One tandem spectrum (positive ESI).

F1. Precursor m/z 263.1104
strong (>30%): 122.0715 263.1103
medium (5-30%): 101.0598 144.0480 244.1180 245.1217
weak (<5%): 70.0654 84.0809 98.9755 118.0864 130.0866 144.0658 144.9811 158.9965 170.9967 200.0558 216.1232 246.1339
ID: Fragments with one fitting formula: 144.0658 C6H10NO3+, 130.0866 C6H12NO2+, 122.0715 C6H8N3+, 118.0864 C5H12NO2+, 101.0598 C5H9O2+, 84.0809 C5H10N+, 70.0654 C4H8N+. Observed at 18 s.
